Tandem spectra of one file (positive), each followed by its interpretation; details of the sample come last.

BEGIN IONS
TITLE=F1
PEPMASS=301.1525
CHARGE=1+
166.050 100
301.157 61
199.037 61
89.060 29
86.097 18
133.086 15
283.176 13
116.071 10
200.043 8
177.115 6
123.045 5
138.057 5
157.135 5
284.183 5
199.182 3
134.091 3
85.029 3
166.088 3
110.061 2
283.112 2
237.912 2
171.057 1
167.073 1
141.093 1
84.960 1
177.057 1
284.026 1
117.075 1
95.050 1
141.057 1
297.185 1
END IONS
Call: Small ions: 133.086 C6H13O3+, 116.071 C5H10NO2+, 89.060 C4H9O2+, 86.097 C5H12N+. Candidate ion formulas, none certain: C10H26N2O6P+, score 0.08. RT 1.5 min.

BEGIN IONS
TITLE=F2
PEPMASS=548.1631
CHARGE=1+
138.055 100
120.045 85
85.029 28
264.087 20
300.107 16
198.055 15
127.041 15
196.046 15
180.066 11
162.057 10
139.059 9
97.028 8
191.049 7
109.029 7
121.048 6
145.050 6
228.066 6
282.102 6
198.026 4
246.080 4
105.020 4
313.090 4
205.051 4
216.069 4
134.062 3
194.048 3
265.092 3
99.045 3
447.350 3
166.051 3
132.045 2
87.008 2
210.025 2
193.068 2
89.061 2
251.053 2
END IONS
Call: Small ions: 145.050 C6H9O4+, 138.055 C7H8NO2+, 109.029 C6H5O2+, 97.028 C5H5O2+, 85.029 C4H5O2+. RT 1.9 min.

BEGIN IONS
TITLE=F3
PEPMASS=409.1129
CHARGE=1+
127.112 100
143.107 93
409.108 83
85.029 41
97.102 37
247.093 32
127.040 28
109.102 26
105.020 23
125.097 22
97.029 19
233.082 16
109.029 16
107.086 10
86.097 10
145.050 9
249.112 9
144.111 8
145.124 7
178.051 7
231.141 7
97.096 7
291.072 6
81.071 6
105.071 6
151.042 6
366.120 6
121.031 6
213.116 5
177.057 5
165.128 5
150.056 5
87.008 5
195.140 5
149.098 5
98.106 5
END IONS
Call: Neutral losses: C6H8O6 to 233.082. Small ions: 165.128 C11H17O+, 143.107 C8H15O2+, 127.112 C8H15O+, 107.086 C8H11+, 86.097 C5H12N+, 85.029 C4H5O2+, 81.071 C6H9+. RT 2.3 min.

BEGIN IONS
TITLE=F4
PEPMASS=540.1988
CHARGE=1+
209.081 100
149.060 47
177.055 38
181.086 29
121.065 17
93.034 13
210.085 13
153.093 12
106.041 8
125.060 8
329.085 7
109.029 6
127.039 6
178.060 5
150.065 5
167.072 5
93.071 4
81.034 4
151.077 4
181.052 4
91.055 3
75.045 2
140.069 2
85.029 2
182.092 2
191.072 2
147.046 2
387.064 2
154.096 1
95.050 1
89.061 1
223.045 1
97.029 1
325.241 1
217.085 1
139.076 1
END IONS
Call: Small ions: 127.039 C6H7O3+, 125.060 C7H9O2+, 121.065 C8H9O+, 109.029 C6H5O2+, 93.034 C6H5O+. RT 2.5 min.

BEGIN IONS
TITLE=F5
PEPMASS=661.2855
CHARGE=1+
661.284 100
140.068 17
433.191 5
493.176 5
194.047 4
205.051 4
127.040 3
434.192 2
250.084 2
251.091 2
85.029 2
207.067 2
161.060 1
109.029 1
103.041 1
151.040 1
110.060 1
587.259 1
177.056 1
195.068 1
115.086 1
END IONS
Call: Small ions: 127.040 C6H7O3+, 110.060 C6H8NO+, 109.029 C6H5O2+, 85.029 C4H5O2+. RT 2.6 min.

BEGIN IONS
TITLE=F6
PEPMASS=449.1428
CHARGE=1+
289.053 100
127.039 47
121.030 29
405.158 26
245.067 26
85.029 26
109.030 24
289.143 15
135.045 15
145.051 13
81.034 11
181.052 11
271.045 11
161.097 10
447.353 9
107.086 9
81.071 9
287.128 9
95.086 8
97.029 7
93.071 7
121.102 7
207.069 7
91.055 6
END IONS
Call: Small ions: 145.051 C7H5N4+, 127.039 C6H7O3+, 121.102 C9H13+, 107.086 C8H11+, 97.029 C5H5O2+, 95.086 C7H11+, 93.071 C7H9+, 91.055 C7H7+. Candidate ion formulas, none certain: C21H20F3N4O4+, score 0.10. RT 2.7 min.

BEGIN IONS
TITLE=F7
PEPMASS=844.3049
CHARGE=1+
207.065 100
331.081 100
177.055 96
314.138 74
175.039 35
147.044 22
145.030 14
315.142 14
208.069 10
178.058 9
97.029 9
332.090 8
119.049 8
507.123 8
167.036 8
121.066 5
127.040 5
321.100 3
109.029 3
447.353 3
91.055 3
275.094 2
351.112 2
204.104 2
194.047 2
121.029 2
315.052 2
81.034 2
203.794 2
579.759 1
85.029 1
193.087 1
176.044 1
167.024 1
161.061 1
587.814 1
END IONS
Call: C41H50NO18+; most likely C41H49NO18 as [M+H]+. No structure assigned. RT 2.9 min.
Peak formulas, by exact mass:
- 331.081 = C17H15O7+
- 314.138 = C18H20NO4+
- 207.065 = C11H11O4+
- 177.055 = C10H9O3+
- 175.039 = C10H7O3+
- 147.044 = C9H7O2+
- 119.049 = C8H7O+
- 97.029 = C5H5O2+

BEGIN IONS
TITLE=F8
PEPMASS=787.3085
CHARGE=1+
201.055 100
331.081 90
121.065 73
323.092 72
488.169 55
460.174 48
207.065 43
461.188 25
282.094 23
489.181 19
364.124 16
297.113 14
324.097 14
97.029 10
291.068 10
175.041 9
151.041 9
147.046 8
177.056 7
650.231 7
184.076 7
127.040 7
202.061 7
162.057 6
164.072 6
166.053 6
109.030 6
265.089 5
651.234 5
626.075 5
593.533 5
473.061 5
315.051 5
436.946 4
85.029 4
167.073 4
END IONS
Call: Ion formula probably C42H47N2O13+. RT 2.9 min.
Peak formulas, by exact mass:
- 651.234 = C37H35N2O9+
- 489.181 = C31H25N2O4+
- 488.169 = C28H26NO7+
- 473.061 = C24H13N2O9+
- 461.188 = C30H25N2O3+
- 460.174 = C24H28O9+•
- 364.124 = C14H22NO10+
- 331.081 = C17H15O7+
- 323.092 = C19H15O5+
- 315.051 = C16H11O7+
- 297.113 = C18H17O4+
- 207.065 = C11H11O4+
- 201.055 = C12H9O3+
- 184.076 = C12H10NO+
- 164.072 = C9H10NO2+
- 121.065 = C8H9O+
- 97.029 = C5H5O2+
- 85.029 = C4H5O2+

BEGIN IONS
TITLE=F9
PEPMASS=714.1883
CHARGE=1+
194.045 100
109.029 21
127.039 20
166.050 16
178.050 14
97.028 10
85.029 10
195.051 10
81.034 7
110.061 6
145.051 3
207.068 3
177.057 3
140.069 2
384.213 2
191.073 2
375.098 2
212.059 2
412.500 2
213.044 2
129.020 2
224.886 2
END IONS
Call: Ion formula probably C30H36NO19+. RT 3.0 min.
Peak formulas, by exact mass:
- 194.045 = C9H8NO4+
- 178.050 = C9H8NO3+
- 166.050 = C8H8NO3+
- 127.039 = C6H7O3+
- 109.029 = C6H5O2+
- 97.028 = C5H5O2+
- 85.029 = C4H5O2+
- 81.034 = C5H5O+

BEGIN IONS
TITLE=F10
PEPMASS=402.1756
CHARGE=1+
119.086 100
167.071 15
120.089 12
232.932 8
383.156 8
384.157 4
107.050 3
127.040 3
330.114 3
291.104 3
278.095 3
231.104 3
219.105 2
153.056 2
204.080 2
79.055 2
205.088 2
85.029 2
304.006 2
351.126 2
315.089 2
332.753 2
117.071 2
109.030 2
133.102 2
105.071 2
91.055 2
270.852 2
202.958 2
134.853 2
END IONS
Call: C18H28NO9+; most likely C18H24O9 as [M+NH4]+. No structure assigned. A better scan would help confirm this. RT 3.0 min.
Possible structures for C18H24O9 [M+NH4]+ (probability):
- COC(=O)CC(=O)OCC1OC(OCCc2ccccc2)C(O)C(O)C1O (in silico) (17%)
- none of these (83%)
Peak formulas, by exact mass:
- 167.071 = C9H11O3+
- 119.086 = C9H11+

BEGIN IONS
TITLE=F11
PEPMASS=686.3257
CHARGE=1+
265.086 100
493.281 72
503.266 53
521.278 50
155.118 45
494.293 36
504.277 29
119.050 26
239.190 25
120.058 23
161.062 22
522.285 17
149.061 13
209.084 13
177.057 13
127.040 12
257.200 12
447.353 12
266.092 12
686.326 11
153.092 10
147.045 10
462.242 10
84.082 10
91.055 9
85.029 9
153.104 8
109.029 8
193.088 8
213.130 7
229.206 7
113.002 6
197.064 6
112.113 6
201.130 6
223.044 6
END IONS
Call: Small ions: 155.118 C8H15N2O+, 112.113 C7H14N+, 109.029 C6H5O2+, 91.055 C7H7+, 85.029 C4H5O2+, 84.082 C5H10N+. RT 3.2 min.

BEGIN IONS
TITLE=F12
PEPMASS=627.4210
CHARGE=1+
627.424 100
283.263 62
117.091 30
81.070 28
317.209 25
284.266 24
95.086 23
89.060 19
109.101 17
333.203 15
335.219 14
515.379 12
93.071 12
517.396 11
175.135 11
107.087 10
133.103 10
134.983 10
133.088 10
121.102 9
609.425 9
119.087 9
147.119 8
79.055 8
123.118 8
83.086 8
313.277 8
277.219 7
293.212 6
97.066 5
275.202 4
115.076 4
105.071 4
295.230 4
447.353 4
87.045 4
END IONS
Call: Ion formula probably C36H60NaO7+. Another ion of the same compound would help confirm this. RT 5.8 min.
Peak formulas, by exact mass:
- 627.424 = C36H60NaO7+ (precursor)
- 335.219 = C18H32NaO4+
- 333.203 = C18H30NaO4+
- 317.209 = C18H30NaO3+
- 293.212 = C18H29O3+
- 283.263 = C18H35O2+
- 117.091 = C6H13O2+
- 115.076 = C6H11O2+
- 109.101 = C8H13+
- 107.087 = C8H11+
- 105.071 = C8H9+
- 97.066 = C6H9O+
- 95.086 = C7H11+
- 93.071 = C7H9+
- 87.045 = C4H7O2+
- 83.086 = C6H11+
- 81.070 = C6H9+
- 79.055 = C6H7+

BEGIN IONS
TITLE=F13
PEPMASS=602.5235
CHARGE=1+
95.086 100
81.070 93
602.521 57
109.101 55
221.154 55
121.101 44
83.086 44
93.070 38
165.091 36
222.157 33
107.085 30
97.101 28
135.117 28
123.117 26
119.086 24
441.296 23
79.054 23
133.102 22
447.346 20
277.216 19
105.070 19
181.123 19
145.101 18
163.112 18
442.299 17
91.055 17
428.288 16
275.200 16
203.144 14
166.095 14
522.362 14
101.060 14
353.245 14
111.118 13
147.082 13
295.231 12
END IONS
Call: Small ions: 163.112 C11H15O+, 145.101 C11H13+, 135.117 C10H15+, 133.102 C10H13+, 123.117 C9H15+, 121.101 C9H13+, 119.086 C9H11+, 109.101 C8H13+, 107.085 C8H11+, 105.070 C8H9+, 101.060 C5H9O2+, 97.101 C7H13+, 95.086 C7H11+, 93.070 C7H9+, 83.086 C6H11+, 81.070 C6H9+, 79.054 C6H7+. RT 5.8 min.

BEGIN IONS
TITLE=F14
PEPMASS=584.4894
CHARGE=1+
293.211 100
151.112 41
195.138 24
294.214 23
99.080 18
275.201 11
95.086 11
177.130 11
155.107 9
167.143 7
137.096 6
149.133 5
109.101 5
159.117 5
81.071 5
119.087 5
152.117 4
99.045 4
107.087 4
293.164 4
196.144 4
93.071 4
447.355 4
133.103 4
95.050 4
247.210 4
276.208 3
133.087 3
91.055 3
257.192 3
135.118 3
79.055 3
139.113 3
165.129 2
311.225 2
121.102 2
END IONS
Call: Candidate ion formulas, none certain: C34H66NO6+, score 0.64. Assuming C34H66NO6+: fragments: 293.211 C18H29O3+, 275.201 C18H27O2+, 195.138 C12H19O2+, 167.143 C11H19O+, 159.117 C12H15+, 155.107 C9H15O2+, 151.112 C10H15O+, 149.133 C11H17+, 137.096 C9H13O+, 109.101 C8H13+, 99.080 C6H11O+, 99.045 C5H7O2+, 95.086 C7H11+, 81.071 C6H9+. RT 6.2 min.

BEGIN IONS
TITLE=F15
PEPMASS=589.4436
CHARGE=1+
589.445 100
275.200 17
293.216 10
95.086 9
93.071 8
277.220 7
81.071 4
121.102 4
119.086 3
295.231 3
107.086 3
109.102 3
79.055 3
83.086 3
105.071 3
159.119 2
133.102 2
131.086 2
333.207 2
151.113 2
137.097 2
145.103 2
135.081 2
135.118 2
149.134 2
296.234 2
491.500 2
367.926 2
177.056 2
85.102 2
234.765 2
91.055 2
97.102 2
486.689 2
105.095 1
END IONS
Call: Small ions: 133.102 C10H13+, 97.102 C7H13+, 91.055 C7H7+, 85.102 C6H13+, 83.086 C6H11+, 81.071 C6H9+, 79.055 C6H7+. RT 6.2 min.

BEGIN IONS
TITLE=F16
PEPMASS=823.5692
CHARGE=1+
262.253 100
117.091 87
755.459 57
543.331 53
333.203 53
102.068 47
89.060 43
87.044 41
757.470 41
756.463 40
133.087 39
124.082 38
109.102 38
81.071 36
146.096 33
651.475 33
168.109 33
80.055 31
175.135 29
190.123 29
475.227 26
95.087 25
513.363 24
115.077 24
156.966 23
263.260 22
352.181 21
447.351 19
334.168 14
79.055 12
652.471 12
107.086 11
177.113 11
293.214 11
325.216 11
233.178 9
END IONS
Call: Small ions: 117.091 C6H13O2+, 89.060 C4H9O2+, 87.044 C4H7O2+, 79.055 C6H7+. RT 6.5 min.

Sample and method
Organism: Zea mays
Acquired on: Q-Exactive
Preparation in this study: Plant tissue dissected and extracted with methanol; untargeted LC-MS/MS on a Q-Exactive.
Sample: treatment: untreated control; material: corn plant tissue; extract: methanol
Dataset: Corn-Bacillus Interaction V
Accession: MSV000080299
